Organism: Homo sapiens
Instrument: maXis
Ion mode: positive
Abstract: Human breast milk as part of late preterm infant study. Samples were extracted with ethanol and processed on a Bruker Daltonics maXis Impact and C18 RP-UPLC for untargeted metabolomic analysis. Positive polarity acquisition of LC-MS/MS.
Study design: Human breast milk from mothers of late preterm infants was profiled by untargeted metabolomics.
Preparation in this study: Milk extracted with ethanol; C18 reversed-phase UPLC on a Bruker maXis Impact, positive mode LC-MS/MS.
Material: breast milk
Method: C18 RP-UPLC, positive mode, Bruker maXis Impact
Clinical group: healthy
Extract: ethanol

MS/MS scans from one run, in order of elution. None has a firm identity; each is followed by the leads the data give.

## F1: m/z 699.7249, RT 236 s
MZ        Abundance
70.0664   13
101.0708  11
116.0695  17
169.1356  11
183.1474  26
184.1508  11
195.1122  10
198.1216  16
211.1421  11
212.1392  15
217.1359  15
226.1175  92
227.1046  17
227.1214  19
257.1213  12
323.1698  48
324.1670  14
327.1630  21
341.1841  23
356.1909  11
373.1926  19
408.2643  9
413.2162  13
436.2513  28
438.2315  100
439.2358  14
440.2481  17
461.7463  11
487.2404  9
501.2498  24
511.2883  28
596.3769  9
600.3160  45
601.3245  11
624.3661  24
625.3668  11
Fragments with one fitting formula: 116.0695 C5H10NO2+, 101.0708 C4H9N2O+. Formula: undetermined. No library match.

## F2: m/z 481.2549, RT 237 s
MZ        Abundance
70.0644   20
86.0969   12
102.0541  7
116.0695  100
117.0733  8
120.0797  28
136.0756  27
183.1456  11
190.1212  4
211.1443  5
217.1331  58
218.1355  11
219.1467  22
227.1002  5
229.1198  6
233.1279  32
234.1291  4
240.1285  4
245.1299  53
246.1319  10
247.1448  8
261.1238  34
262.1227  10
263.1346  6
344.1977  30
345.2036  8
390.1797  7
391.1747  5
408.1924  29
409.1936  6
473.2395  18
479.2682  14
Fragments with one fitting formula: 136.0756 C8H10NO+, 120.0797 C8H10N+, 116.0695 C5H10NO2+, 102.0541 C4H8NO2+, 86.0969 C5H12N+, 70.0644 C4H8N+. Commonly read as 136.0756 (tyrosine immonium), 120.0797 (phenylalanine immonium), 70.0644 (proline immonium), though other structures fit. Formula: undetermined. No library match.

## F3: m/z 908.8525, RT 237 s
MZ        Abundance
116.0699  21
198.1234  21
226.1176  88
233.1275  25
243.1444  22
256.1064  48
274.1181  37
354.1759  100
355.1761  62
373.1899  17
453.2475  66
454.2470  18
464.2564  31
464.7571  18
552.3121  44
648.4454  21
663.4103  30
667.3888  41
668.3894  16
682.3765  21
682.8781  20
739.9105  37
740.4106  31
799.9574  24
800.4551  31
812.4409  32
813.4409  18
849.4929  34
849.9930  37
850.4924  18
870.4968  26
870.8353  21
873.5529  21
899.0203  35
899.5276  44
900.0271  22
Fragments with one fitting formula: 116.0699 C5H10NO2+. Formula: undetermined. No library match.

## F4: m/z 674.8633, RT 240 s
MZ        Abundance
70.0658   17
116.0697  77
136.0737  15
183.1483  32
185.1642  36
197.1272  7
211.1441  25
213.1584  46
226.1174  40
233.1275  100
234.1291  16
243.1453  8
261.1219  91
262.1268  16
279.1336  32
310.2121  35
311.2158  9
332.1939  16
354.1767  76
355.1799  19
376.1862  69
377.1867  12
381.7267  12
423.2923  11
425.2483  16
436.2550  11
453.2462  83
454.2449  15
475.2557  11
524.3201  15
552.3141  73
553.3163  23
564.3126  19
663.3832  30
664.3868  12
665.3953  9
Fragments with one fitting formula: 116.0697 C5H10NO2+, 70.0658 C4H8N+. Commonly read as 70.0658 (proline immonium), though other structures fit. Formula: undetermined. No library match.

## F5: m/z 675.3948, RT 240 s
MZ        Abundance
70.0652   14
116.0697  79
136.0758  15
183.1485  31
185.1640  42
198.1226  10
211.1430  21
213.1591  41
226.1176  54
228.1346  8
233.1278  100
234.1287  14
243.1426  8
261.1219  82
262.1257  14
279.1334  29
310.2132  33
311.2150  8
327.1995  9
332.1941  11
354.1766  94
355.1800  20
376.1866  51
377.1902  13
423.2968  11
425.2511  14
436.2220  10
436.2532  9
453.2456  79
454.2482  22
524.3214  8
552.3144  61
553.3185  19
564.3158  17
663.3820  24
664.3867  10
Fragments with one fitting formula: 136.0758 C8H10NO+, 116.0697 C5H10NO2+, 70.0652 C4H8N+. Commonly read as 136.0758 (tyrosine immonium), though other structures fit. Formula: undetermined. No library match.

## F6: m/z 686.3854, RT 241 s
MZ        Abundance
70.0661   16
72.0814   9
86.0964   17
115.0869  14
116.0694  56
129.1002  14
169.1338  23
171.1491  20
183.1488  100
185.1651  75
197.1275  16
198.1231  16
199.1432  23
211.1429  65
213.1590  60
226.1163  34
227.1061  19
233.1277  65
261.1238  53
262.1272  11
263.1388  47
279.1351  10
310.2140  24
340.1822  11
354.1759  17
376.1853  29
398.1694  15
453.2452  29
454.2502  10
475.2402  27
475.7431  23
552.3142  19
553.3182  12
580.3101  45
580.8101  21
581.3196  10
Fragments with one fitting formula: 171.1491 C9H19N2O+, 169.1338 C9H17N2O+, 116.0694 C5H10NO2+, 115.0869 C5H11N2O+, 86.0964 C5H12N+, 72.0814 C4H10N+. Commonly read as 86.0964 (leucine or isoleucine immonium), though other structures fit. Formula: undetermined. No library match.

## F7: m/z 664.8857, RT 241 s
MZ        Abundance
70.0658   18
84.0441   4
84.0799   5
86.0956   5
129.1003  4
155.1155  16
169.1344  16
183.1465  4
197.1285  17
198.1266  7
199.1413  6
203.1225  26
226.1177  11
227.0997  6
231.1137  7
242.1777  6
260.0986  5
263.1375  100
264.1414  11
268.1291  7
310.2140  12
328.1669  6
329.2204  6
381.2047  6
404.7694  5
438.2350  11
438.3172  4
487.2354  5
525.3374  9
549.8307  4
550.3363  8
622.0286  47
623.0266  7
Fragments with one fitting formula: 86.0956 C5H12N+, 70.0658 C4H8N+. Commonly read as 70.0658 (proline immonium), though other structures fit. Formula: undetermined. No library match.

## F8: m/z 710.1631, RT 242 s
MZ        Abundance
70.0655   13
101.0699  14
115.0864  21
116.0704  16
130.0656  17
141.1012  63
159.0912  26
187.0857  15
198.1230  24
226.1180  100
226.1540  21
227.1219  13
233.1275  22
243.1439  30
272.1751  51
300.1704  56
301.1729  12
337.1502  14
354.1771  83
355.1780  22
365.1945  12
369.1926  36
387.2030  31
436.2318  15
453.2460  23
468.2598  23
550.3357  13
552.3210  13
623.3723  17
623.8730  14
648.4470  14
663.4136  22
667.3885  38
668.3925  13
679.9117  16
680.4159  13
Fragments with one fitting formula: 116.0704 C5H10NO2+, 115.0864 C5H11N2O+, 101.0699 C4H9N2O+, 70.0655 C4H8N+. Formula: undetermined. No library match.

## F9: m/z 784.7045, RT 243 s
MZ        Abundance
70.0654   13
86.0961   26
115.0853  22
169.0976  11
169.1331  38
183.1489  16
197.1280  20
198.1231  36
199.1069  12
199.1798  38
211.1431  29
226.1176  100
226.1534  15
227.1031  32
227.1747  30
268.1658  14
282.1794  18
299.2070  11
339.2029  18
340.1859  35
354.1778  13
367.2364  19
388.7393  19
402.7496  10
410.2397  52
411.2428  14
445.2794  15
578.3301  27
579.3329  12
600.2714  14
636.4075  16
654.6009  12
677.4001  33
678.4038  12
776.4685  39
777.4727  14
Fragments with one fitting formula: 115.0853 C5H11N2O+, 86.0961 C5H12N+, 70.0654 C4H8N+. Commonly read as 86.0961 (leucine or isoleucine immonium), though other structures fit. Formula: undetermined. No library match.

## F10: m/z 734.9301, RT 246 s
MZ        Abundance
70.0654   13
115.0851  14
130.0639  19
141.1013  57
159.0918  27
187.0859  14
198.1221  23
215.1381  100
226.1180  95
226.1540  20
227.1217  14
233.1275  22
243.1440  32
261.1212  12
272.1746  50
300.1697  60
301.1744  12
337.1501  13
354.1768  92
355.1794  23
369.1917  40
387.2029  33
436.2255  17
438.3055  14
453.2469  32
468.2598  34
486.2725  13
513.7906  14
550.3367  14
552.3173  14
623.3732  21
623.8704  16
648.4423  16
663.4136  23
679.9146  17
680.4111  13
Fragments with one fitting formula: 130.0639 C9H8N+, 115.0851 C5H11N2O+, 70.0654 C4H8N+. Commonly read as 130.0639 (indole methylene), though other structures fit. Formula: undetermined. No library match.

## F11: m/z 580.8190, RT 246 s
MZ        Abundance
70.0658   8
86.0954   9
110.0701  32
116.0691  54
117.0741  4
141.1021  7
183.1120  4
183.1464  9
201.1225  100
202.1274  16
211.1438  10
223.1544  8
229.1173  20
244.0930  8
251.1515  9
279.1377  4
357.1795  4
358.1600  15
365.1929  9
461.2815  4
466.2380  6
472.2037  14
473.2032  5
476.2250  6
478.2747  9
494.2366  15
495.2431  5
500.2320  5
Fragments with one fitting formula: 141.1021 C7H13N2O+, 116.0691 C5H10NO2+, 86.0954 C5H12N+, 70.0658 C4H8N+. Formula: undetermined. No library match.

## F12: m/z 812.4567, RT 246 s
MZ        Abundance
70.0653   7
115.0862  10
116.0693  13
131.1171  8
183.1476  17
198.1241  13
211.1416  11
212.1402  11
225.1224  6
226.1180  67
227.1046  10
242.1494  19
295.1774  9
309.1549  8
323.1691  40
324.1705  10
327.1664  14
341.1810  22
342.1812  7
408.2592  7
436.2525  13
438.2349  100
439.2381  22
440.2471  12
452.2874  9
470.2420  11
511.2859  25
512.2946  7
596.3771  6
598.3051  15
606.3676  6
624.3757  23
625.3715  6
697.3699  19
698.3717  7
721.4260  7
Fragments with one fitting formula: 116.0693 C5H10NO2+, 115.0862 C5H11N2O+, 70.0653 C4H8N+. Formula: undetermined. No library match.

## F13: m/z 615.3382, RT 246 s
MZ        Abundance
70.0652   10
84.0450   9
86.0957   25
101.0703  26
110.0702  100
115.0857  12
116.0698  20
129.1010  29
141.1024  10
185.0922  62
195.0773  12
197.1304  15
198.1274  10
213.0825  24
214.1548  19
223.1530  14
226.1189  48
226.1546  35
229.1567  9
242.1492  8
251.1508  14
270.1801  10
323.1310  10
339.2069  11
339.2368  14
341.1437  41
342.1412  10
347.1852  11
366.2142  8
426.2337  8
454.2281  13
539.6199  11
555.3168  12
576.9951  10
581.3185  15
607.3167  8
Precursor loses C2H4O2 to 555.3168. Fragments with one fitting formula: 141.1024 C7H13N2O+, 116.0698 C5H10NO2+, 115.0857 C5H11N2O+, 101.0703 C4H9N2O+, 86.0957 C5H12N+, 84.0450 C4H6NO+, 70.0652 C4H8N+. Commonly read as 86.0957 (leucine or isoleucine immonium), though other structures fit. Formula: undetermined. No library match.

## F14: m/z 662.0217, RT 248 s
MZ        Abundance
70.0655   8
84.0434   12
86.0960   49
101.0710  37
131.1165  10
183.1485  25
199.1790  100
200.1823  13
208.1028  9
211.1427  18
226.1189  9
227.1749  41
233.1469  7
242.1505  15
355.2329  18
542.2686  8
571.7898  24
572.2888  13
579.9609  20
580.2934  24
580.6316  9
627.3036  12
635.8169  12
Fragments with one fitting formula: 101.0710 C4H9N2O+, 86.0960 C5H12N+, 84.0434 C4H6NO+, 70.0655 C4H8N+. Commonly read as 86.0960 (leucine or isoleucine immonium), though other structures fit. Formula: undetermined. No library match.

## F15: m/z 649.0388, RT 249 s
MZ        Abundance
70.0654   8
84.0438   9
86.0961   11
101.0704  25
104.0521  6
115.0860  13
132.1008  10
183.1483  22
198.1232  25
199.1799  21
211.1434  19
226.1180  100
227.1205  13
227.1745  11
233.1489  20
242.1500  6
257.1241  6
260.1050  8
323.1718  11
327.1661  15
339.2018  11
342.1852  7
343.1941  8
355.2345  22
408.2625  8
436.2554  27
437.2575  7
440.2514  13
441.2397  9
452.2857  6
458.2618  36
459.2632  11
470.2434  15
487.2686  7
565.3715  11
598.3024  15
Fragments with one fitting formula: 115.0860 C5H11N2O+, 101.0704 C4H9N2O+, 86.0961 C5H12N+, 84.0438 C4H6NO+, 70.0654 C4H8N+. Formula: undetermined. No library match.

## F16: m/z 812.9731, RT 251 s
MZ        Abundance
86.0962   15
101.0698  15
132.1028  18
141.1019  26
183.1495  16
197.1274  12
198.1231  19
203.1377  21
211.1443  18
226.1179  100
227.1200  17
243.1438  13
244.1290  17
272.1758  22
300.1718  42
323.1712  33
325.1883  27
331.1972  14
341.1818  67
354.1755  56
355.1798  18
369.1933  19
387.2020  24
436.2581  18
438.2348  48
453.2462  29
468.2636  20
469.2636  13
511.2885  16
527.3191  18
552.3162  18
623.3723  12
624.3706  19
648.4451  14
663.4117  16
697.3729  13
Fragments with one fitting formula: 101.0698 C4H9N2O+, 86.0962 C5H12N+. Commonly read as 86.0962 (leucine or isoleucine immonium), though other structures fit. Formula: undetermined. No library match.
